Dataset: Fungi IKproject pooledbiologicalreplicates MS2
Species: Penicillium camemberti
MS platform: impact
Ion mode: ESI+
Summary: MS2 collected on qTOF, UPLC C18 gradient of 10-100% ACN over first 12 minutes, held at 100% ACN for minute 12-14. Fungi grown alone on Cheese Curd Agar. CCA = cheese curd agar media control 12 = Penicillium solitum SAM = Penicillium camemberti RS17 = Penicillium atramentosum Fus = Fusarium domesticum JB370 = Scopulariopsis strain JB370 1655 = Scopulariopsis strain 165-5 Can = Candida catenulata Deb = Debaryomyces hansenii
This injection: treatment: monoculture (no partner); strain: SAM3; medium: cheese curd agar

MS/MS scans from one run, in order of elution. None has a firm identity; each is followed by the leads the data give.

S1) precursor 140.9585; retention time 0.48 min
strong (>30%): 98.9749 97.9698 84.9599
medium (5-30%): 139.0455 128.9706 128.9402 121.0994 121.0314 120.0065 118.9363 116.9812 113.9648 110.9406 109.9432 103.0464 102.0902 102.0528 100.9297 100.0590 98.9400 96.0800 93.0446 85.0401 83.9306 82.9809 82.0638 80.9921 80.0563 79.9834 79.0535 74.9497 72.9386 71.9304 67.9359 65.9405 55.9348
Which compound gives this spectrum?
Unassigned.

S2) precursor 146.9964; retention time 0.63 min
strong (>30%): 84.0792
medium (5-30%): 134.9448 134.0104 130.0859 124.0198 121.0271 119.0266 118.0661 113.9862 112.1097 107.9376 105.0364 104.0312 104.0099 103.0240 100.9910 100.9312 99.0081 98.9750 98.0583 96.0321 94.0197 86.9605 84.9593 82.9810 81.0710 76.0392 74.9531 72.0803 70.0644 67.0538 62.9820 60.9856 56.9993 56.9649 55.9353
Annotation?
Unknown.

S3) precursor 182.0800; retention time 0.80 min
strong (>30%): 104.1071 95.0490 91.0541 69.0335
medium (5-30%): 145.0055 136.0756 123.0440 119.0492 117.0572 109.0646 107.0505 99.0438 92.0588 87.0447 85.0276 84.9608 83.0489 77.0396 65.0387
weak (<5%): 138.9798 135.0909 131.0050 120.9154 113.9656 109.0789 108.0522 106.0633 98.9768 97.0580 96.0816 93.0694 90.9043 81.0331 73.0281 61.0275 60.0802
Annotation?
Likely Tyrosine, NC(Cc1ccc(O)cc1)C(=O)O (C9H11NO3, [M+H]+). Class: Carboxylic acids and derivatives. A better scan would help confirm this. Confidence 0.75.
Structure candidates for C9H11NO3 [M+H]+, most likely first: 75% Tyrosine, NC(Cc1ccc(O)cc1)C(=O)O; 25% other
Fragment ions: 136.0756 = C8H10NO+ tyrosine immonium; 123.0440 = C7H7O2+ (C2H5NO lost); 119.0492 = C8H7O+ (CH5NO2 lost); 109.0646 = C7H9O+ from *Cc1ccc(O)cc1; 107.0505 = C7H7O+ hydroxybenzyl; 99.0438 = C5H7O2+ (C4H5NO lost); 95.0490 = C6H7O+ from *c1ccc(O)cc1; 93.0694 = C7H9+ (C2H3NO3 lost); 91.0541 = C7H7+ benzyl/tropylium; 87.0447 = C4H7O2+ (C5H5NO lost); 85.0276 = C4H5O2+ (C5H7NO lost); 83.0489 = C5H7O+ (C4H5NO2 lost); 81.0331 = C5H5O+; 77.0396 = C6H5+ phenyl; 69.0335 = C4H5O+; 65.0387 = C5H5+

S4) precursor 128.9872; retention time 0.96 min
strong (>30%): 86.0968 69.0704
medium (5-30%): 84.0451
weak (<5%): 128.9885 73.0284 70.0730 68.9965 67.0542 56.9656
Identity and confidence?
No annotation.

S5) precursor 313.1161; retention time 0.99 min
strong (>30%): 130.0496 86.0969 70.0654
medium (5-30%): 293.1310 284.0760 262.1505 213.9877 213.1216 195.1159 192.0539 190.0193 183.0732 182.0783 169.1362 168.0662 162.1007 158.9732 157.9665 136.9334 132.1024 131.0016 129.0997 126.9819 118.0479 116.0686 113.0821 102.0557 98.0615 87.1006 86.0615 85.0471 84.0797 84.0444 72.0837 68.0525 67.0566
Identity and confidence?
Tentative composition C15H18N2NaO4+. Confidence 0.59.
Fragment ions: 182.0783 = C7H13NNaO3+; 168.0662 = C8H10NO3+; 132.1024 = C6H14NO2+; 130.0496 = C5H8NO3+; 102.0557 = C4H8NO2+; 86.0969 = C5H12N+; 84.0444 = C4H6NO+; 70.0654 = C4H8N+

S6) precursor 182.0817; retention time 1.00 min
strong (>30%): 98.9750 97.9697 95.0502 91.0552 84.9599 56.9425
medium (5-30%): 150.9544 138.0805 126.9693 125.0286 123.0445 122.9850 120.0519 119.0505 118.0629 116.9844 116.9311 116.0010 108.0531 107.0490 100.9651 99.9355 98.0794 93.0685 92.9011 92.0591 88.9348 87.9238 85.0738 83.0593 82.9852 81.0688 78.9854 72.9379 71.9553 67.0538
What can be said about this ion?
Ion formula C9H12NO3+; adduct and structure open. Some main peaks are unassigned, so the spectrum may be mixed.

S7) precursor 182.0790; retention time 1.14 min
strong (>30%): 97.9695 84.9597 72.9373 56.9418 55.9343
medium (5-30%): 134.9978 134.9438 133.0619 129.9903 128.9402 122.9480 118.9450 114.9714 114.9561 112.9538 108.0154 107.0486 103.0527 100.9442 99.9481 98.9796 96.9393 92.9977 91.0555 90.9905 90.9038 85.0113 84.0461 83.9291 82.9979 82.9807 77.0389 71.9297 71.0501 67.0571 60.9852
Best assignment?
Low-mass fragments fit 71.0501 C4H7O+.

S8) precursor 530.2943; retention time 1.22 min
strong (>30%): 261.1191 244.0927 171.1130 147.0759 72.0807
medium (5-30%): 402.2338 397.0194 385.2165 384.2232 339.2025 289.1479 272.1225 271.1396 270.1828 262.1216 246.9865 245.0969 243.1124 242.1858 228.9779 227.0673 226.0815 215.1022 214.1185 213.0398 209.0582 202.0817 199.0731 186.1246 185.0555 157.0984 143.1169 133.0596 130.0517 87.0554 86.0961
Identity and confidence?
Tentatively CCC(C)C(N)C(=O)NCC(=O)NC(C(=O)NC(CC(N)=O)C(=O)NC(CCC(N)=O)C(=O)O)C(C)C or a related isomer (C22H39N7O8, [M+H]+). Class: Polypeptides. Confidence 0.51.
Structure candidates for C22H39N7O8 [M+H]+, most likely first: 11% CCC(C)C(N)C(=O)NCC(=O)NC(C(=O)NC(CC(N)=O)C(=O)NC(CCC(N)=O)C(=O)O)C(C)C; 3% CC(C)CC(N)C(=O)NCC(=O)NC(C(=O)NC(CC(N)=O)C(=O)NC(CCC(N)=O)C(=O)O)C(C)C (in silico); 86% other
Fragment ions: 289.1479 = C6H21N6O7+; 270.1828 = C13H24N3O3+; 244.0927 = C9H14N3O5+; 214.1185 = C9H16N3O3+; 213.0398 = C9H9O6+; 186.1246 = C8H16N3O2+; 185.0555 = C7H9N2O4+; 171.1130 = C8H15N2O2+; 157.0984 = C7H13N2O2+; 87.0554 = C3H7N2O+; 86.0961 = C5H12N+; 72.0807 = C4H10N+

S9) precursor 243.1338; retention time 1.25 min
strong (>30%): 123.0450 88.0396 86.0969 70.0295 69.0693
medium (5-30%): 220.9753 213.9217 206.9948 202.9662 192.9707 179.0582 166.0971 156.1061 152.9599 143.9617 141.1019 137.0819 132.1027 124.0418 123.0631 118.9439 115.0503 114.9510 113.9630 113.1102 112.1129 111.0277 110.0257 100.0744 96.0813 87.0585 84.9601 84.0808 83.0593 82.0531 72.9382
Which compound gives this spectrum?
C11H19N2O4+; most likely C11H18N2O4 as [M+H]+. No structure assigned. Class: Carboxylic acids and derivatives. Confidence 0.80.
Fragment ions: 141.1019 = C7H13N2O+; 137.0819 = C5H13O4+; 132.1027 = C6H14NO2+; 123.0450 = C7H7O2+; 115.0503 = C4H7N2O2+; 112.1129 = C7H14N+; 96.0813 = C6H10N+; 88.0396 = C3H6NO2+; 86.0969 = C5H12N+; 84.0808 = C5H10N+; 70.0295 = C3H4NO+; 69.0693 = C5H9+

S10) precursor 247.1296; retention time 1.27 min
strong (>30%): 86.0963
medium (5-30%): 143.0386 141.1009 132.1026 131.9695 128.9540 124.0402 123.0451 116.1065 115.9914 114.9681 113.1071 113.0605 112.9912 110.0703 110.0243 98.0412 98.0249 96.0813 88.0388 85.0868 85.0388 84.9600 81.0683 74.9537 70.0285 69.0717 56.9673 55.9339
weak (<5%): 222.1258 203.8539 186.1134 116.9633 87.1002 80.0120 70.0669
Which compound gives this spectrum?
Tentative composition C10H19N2O5+. Class: Carboxylic acids and derivatives. Confidence 0.58.
Structure candidates for C10H18N2O5 [M+H]+, most likely first: 14% Leu-Asp, CC(C)CC(N)C(=O)NC(CC(=O)O)C(=O)O; 11% Asp-Ile, CCC(C)C(NC(=O)C(N)CC(=O)O)C(=O)O; 6% aspartylleucine, CC(C)CC(NC(=O)C(N)CC(=O)O)C(=O)O; 69% other
Fragment ions: 186.1134 = C9H16NO3+ (CH3NO2 lost); 132.1026 = C6H14NO2+; 124.0402 = C6H6NO2+; 123.0451 = C7H7O2+; 116.1065 = C6H14NO+; 113.1071 = C6H13N2+; 113.0605 = C6H9O2+; 110.0243 = C5H4NO2+; 98.0249 = C4H4NO2+; 96.0813 = C6H10N+; 88.0388 = C3H6NO2+; 86.0963 = C5H12N+; 70.0285 = C3H4NO+

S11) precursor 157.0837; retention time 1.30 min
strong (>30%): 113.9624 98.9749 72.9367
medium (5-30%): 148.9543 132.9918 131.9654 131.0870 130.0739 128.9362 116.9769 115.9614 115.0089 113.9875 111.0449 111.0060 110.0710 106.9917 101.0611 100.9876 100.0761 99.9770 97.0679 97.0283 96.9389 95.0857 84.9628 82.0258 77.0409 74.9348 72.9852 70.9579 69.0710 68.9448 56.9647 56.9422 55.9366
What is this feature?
Neutral losses: HCN to 130.0739. Low-mass fragments fit 111.0449 C6H7O2+, 110.0710 C5H8N3+. Possible markers: 110.0710 (histidine immonium).

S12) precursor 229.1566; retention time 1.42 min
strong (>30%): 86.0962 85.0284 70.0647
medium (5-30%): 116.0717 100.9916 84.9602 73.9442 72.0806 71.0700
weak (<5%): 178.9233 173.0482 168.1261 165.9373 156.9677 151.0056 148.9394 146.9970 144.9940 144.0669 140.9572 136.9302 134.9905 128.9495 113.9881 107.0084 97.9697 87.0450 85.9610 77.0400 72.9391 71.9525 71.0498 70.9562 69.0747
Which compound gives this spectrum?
Low-mass fragments fit 116.0717 C5H10NO2+, 85.0284 C4H5O2+.

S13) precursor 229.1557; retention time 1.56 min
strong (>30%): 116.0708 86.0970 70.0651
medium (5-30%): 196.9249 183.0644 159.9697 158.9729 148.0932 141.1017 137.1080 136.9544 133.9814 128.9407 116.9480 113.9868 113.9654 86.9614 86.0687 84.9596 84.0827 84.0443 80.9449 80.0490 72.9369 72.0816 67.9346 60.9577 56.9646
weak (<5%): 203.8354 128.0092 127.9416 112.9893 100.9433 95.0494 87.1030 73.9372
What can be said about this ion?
C11H21N2O3+; most likely C11H20N2O3 as [M+H]+. No structure assigned. Class: Carboxylic acids and derivatives. Confidence 0.84.
Fragment ions: 141.1017 = C7H13N2O+ (C4H8O2 lost); 137.1080 = C8H13N2+ (C3H8O3 lost); 116.0708 = C5H10NO2+; 95.0494 = C6H7O+; 86.0970 = C5H12N+; 84.0443 = C4H6NO+; 80.0490 = C5H6N+; 72.0816 = C4H10N+; 70.0651 = C4H8N+

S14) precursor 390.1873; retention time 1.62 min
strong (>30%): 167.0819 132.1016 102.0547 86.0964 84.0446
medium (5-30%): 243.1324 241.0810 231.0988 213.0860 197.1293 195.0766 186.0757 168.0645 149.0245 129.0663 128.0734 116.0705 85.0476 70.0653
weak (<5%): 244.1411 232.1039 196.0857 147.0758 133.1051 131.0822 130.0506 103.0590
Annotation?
Tentatively Glu-Glu-Ile, CCC(C)C(NC(=O)C(CCC(=O)O)NC(=O)C(N)CCC(=O)O)C(=O)O or a related isomer (C16H27N3O8, [M+H]+). Confidence 0.51.
Structure candidates for C16H27N3O8 [M+H]+, most likely first: 30% Glu-Glu-Leu, CC(C)CC(NC(=O)C(CCC(=O)O)NC(=O)C(N)CCC(=O)O)C(=O)O; 8% Glu-Glu-Ile, CCC(C)C(NC(=O)C(CCC(=O)O)NC(=O)C(N)CCC(=O)O)C(=O)O; 62% other
Fragment ions: 231.0988 = C9H15N2O5+; 197.1293 = C10H17N2O2+; 195.0766 = C9H11N2O3+; 186.0757 = C8H12NO4+; 167.0819 = C8H11N2O2+; 149.0245 = C8H5O3+; 132.1016 = C6H14NO2+; 131.0822 = C5H11N2O2+; 129.0663 = C5H9N2O2+; 116.0705 = C5H10NO2+; 102.0547 = C4H8NO2+; 86.0964 = C5H12N+; 84.0446 = C4H6NO+; 70.0653 = C4H8N+

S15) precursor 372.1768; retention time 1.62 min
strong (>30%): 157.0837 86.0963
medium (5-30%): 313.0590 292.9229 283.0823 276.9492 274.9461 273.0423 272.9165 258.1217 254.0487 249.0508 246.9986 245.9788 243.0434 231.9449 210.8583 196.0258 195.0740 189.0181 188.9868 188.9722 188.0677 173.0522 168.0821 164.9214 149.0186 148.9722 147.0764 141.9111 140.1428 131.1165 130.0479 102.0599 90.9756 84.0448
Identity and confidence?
Ion formula C16H26N3O7+; adduct and structure open. This ion alone may not settle the call.
